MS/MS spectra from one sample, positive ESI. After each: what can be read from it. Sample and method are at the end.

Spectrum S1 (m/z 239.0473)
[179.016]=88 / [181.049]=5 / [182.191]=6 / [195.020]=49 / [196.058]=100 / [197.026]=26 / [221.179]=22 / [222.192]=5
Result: Likely inorganic or metal-containing ion. This scan alone may not settle the call. tR 78.6 min.

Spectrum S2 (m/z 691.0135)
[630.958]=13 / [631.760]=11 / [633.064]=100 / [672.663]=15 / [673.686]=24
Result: Likely inorganic or metal-containing ion. This scan alone may not settle the call. tR 78.7 min.

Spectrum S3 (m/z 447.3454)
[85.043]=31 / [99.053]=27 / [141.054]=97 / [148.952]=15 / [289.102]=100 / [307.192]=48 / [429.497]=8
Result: Tentative composition C28H47O4+. This scan alone may not settle the call. Some main peaks are unassigned, so the spectrum may be mixed. tR 78.7 min.

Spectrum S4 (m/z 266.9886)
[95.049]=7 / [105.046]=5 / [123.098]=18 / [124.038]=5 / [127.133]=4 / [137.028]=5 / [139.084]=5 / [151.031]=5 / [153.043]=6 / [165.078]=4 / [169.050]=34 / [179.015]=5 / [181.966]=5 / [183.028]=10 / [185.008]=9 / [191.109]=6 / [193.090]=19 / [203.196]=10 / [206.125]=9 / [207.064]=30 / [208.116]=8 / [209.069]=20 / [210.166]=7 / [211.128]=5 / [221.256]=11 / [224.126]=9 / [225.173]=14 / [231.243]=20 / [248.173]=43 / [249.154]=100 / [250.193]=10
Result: Likely inorganic or metal-containing ion. This scan alone may not settle the call. tR 78.8 min.

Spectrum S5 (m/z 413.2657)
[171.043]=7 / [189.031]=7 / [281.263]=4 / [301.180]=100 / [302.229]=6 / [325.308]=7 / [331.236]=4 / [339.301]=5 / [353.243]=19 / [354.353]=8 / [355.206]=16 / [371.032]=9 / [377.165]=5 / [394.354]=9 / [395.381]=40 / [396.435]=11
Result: Tentative composition C24H38NaO4+. This scan alone may not settle the call. tR 79.0 min.
Peaks: 301.180 = C19H25O3+ (C5H13NaO lost); 171.043 = C11H7O2+
Ranked candidates for C24H38O4 [M+Na]+: Diisooctyl phthalate, CC(C)CCCCCOC(=O)c1ccccc1C(=O)OCCCCCC(C)C, p=0.06; Dioctyl Phthalate, CCCCCCCCOC(=O)c1ccccc1C(=O)OCCCCCCCC, p=0.05; something else, p=0.89

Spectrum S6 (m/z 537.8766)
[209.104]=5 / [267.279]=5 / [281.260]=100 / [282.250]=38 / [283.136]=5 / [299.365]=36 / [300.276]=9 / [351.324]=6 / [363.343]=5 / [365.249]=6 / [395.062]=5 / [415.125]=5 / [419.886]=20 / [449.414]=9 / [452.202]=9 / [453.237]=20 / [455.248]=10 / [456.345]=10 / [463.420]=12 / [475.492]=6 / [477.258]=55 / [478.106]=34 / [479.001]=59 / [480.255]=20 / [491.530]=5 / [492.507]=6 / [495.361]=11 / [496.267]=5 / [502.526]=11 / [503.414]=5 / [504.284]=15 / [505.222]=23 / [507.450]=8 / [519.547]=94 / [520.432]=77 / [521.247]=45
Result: Likely inorganic or metal-containing ion. This scan alone may not settle the call. tR 79.0 min.

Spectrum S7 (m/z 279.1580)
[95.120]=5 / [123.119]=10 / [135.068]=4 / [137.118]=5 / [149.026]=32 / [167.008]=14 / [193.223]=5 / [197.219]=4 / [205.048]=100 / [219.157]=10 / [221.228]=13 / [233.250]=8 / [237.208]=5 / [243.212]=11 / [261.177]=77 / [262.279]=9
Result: Ion formula C16H23O4+; adduct and structure open. This scan alone may not settle the call. Some main peaks are unassigned, so the spectrum may be mixed. tR 79.1 min.

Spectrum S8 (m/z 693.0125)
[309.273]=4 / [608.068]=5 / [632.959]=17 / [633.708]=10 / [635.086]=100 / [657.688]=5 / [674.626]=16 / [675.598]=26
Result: Likely inorganic or metal-containing ion. This scan alone may not settle the call. tR 79.1 min.

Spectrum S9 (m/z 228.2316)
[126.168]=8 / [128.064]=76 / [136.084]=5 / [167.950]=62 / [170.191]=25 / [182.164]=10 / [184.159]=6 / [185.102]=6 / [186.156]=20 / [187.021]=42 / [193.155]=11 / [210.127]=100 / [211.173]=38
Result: Tentative composition C14H30NO+. Some main peaks are unassigned, so the spectrum may be mixed. tR 79.1 min.

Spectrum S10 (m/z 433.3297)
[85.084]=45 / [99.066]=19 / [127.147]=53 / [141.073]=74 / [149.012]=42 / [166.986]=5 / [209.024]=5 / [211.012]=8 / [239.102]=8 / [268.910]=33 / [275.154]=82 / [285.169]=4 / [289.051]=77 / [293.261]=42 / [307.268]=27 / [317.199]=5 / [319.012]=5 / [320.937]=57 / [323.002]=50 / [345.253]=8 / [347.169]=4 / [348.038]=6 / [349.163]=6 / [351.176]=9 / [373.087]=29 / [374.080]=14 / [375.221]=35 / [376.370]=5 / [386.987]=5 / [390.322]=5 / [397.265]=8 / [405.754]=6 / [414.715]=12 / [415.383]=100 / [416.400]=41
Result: Tentative composition C27H45O4+. Some main peaks are unassigned, so the spectrum may be mixed. tR 79.3 min.

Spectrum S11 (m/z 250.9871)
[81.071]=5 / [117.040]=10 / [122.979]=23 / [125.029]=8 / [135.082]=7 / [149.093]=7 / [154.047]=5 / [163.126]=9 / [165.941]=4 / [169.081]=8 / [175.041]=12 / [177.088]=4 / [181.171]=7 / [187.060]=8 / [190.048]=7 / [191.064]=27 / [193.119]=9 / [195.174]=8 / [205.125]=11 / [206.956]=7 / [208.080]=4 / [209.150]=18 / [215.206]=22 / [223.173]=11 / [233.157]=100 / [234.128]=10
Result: Likely inorganic or metal-containing ion. This scan alone may not settle the call. tR 79.3 min.

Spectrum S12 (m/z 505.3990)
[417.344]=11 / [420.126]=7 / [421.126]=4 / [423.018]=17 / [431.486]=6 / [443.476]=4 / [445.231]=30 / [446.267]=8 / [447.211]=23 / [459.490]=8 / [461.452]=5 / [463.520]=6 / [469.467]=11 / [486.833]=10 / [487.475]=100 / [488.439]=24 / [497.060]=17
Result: Tentative composition C30H53N2O4+. This scan alone may not settle the call. Some main peaks are unassigned, so the spectrum may be mixed. tR 79.4 min.

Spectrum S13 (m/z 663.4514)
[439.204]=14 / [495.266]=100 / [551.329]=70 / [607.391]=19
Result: Tentatively Tris(2,4-di-tert-butylphenyl)phosphate, CC(C)(C)c1ccc(OP(=O)(Oc2ccc(C(C)(C)C)cc2C(C)(C)C)Oc2ccc(C(C)(C)C)cc2C(C)(C)C)c(C(C)(C)C)c1 (C42H63O4P, [M+H]+). Class: Organic phosphoric acids and derivatives. tR 79.4 min.
Peaks: 607.391 = C38H56O4P+ (C4H8 lost); 551.329 = C34H48O4P+ (C8H16 lost); 495.266 = C30H40O4P+ (C12H24 lost); 439.204 = C26H32O4P+
Ranked candidates for C42H63O4P [M+H]+: Tris(2,4-di-tert-butylphenyl)phosphate, CC(C)(C)c1ccc(OP(=O)(Oc2ccc(C(C)(C)C)cc2C(C)(C)C)Oc2ccc(C(C)(C)C)cc2C(C)(C)C)c(C(C)(C)C)c1, p=0.54; tris(3,5-ditert-butylphenyl) phosphate, CC(C)(C)c1cc(OP(=O)(Oc2cc(C(C)(C)C)cc(C(C)(C)C)c2)Oc2cc(C(C)(C)C)cc(C(C)(C)C)c2)cc(C(C)(C)C)c1, p=0.04; something else, p=0.42

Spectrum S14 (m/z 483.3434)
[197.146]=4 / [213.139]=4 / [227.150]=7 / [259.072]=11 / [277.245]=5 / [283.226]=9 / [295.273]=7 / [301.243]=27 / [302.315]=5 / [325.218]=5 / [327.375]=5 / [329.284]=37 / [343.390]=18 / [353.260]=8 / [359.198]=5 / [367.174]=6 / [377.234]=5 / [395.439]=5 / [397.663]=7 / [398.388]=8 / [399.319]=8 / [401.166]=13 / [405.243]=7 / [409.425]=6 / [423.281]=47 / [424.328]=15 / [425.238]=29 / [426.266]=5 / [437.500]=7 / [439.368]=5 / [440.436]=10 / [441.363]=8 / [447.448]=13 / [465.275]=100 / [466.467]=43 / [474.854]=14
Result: Ion formula C29H48NaO4+; adduct and structure open. This scan alone may not settle the call. tR 79.5 min.

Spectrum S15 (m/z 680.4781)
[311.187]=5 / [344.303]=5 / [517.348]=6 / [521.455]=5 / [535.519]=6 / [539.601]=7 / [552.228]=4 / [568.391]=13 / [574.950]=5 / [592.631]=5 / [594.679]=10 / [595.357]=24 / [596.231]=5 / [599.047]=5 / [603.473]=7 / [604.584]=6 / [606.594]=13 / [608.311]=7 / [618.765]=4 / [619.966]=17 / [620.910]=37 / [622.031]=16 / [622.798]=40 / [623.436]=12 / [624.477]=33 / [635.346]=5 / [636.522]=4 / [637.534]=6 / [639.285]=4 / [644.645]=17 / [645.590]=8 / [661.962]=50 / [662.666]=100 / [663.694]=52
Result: Ion formula C42H67NO4P+; adduct and structure open. This ion alone may not settle the call. tR 79.5 min.

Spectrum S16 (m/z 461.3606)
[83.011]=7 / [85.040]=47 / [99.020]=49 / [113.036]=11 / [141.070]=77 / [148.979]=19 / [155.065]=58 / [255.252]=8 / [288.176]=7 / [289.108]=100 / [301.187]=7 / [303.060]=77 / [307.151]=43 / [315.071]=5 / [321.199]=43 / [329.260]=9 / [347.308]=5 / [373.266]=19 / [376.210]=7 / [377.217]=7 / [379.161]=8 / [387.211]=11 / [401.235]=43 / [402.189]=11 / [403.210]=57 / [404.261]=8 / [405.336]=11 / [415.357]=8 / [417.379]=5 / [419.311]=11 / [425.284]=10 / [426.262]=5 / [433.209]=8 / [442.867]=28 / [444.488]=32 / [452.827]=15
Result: Tentative composition C29H49O4+. This scan alone may not settle the call. Some main peaks are unassigned, so the spectrum may be mixed. tR 79.6 min.

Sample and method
Source: Homo sapiens
Mass spectrometer: LTQ Orbitrap Velos
Material: Calu-3 2B4 cells
Method: lipidomics, positive mode
Treatment: MERS-CoV delta4b mutant infection
Time: 12 hours
Study: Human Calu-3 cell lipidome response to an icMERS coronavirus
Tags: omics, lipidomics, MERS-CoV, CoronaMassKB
